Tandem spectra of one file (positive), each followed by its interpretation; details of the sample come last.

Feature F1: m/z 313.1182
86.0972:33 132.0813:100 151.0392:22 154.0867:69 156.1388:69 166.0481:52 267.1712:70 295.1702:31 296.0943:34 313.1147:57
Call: Mass differences fit NH3 to 296.0943. Fragments with one fitting formula: 156.1388 C9H18NO+, 154.0867 C8H12NO2+, 132.0813 C9H10N+, 86.0972 C5H12N+. Retention 527 s.

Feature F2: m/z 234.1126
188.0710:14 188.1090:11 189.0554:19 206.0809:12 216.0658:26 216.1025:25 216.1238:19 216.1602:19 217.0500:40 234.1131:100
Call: Tentative composition C13H16NO3+. Confidence 0.82. Retention 527 s.
Fragment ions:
  m/z 188.0710 C11H10NO2+ loss of C2H6O
  m/z 189.0554 C11H9O3+ loss of C2H7N
  m/z 216.1025 C13H14NO2+ loss of H2O
  m/z 234.1131 C13H16NO3+ (precursor)

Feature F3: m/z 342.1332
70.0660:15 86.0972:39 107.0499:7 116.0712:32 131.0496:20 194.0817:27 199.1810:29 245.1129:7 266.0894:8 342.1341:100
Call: Fragments with one fitting formula: 116.0712 C5H10NO2+, 107.0499 C7H7O+, 86.0972 C5H12N+, 70.0660 C4H8N+. Retention 528 s.

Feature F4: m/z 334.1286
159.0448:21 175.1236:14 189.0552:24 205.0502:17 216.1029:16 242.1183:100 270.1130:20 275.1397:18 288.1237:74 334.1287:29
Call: C17H20NO6+; most likely C17H19NO6 as [M+H]+. No structure assigned. Confidence 0.89. Retention 527 s.
Fragment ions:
  m/z 159.0448 C10H7O2+
  m/z 189.0552 C11H9O3+
  m/z 205.0502 C11H9O4+
  m/z 216.1029 C13H14NO2+
  m/z 242.1183 C15H16NO2+ loss of C2H4O4
  m/z 270.1130 C16H16NO3+ loss of CH2O2 + H2O
  m/z 288.1237 C16H18NO4+ loss of CH2O2
  m/z 334.1287 C17H20NO6+ (precursor)

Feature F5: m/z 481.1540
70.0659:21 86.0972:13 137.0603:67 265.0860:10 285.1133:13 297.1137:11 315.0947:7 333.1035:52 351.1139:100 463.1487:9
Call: Fragments with one fitting formula: 86.0972 C5H12N+, 70.0659 C4H8N+. Formula candidates: C24H25N4O5S+ 0.18. Retention 527 s.

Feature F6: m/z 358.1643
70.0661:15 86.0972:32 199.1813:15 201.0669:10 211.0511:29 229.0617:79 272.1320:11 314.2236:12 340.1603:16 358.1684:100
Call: Tentative composition C20H24NO5+. This ion alone may not settle the call. Much of the strong signal is not assigned to this ion. Retention 526 s.

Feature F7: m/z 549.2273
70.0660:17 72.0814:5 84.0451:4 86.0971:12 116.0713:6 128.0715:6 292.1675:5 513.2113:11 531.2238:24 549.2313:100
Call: Fragments with one fitting formula: 128.0715 C6H10NO2+, 116.0713 C5H10NO2+, 86.0971 C5H12N+, 84.0451 C4H6NO+, 72.0814 C4H10N+, 70.0660 C4H8N+. Retention 528 s.

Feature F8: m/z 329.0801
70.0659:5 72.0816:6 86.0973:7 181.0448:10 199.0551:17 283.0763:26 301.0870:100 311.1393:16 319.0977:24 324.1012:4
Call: Mass differences fit CO to 301.0870, CH2O2 to 283.0763. Formula candidates: C13H17N2O6S+ 0.64. Top candidate: [M+H]+ of C13H16N2O6S. Assuming C13H17N2O6S+: fragment formulas: 301.0870 C12H17N2O5S+, 283.0763 C12H15N2O4S+, 199.0551 C8H11N2O2S+, 181.0448 C8H9N2OS+, 86.0973 C5H12N+, 72.0816 C4H10N+, 70.0659 C4H8N+. Retention 527 s.

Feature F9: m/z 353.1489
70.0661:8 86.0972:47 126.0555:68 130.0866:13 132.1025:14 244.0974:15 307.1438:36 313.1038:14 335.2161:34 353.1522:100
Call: Tentative composition C20H21N2O4+. A better scan would help confirm this. Confidence 0.81. Retention 527 s.
Fragment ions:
  m/z 70.0661 C4H8N+
  m/z 86.0972 C5H12N+
  m/z 126.0555 C6H8NO2+
  m/z 130.0866 C6H12NO2+
  m/z 132.1025 C6H14NO2+
  m/z 244.0974 C14H14NO3+
  m/z 353.1522 C20H21N2O4+ (precursor)

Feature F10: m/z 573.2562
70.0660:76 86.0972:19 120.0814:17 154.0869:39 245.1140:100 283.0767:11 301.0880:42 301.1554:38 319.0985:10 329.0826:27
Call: Fragments with one fitting formula: 154.0869 C8H12NO2+, 120.0814 C8H10N+, 86.0972 C5H12N+, 70.0660 C4H8N+. Retention 526 s.

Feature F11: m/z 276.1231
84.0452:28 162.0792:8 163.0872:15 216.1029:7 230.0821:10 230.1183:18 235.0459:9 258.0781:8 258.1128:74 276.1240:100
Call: Tentative composition C15H18NO4+. Confidence 0.89. Retention 527 s.
Fragment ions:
  m/z 84.0452 C4H6NO+
  m/z 216.1029 C13H14NO2+ loss of C2H4O2
  m/z 230.0821 C13H12NO3+ loss of C2H6O
  m/z 230.1183 C14H16NO2+ loss of CH2O2
  m/z 258.1128 C15H16NO3+ loss of H2O
  m/z 276.1240 C15H18NO4+ (precursor)

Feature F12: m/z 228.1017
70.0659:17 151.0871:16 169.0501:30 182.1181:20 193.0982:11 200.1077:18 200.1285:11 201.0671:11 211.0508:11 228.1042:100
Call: Tentative composition C14H14NO2+. Retention 526 s.

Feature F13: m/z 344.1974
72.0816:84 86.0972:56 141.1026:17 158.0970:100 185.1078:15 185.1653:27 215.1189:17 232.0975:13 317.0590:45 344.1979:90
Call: Formula candidates: C19H26N3O3+ 0.64. Top candidate: [M+H]+ of C19H25N3O3. Assuming C19H26N3O3+: fragments: 232.0975 C13H14NO3+, 215.1189 C13H15N2O+, 185.1653 C10H21N2O+, 185.1078 C12H13N2+, 158.0970 C11H12N+, 141.1026 C7H13N2O+, 86.0972 C5H12N+, 72.0816 C4H10N+. Retention 527 s.

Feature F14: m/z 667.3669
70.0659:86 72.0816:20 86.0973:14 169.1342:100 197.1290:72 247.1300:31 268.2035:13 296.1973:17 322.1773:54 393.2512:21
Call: Fragments with one fitting formula: 169.1342 C9H17N2O+, 86.0973 C5H12N+, 72.0816 C4H10N+, 70.0659 C4H8N+. Retention 526 s.

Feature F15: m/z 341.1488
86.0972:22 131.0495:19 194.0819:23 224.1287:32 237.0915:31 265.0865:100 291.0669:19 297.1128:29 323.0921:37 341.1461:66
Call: Fragments with one fitting formula: 86.0972 C5H12N+. Retention 527 s.

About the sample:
Source given for the study: cereal vinegar sediment (food)
Acquired on: Q Exactive HF-X
Method: positive mode, HSS T3, Q Exactive HF-X
Extract: 80% methanol
Material: cereal vinegar sediment
Dataset: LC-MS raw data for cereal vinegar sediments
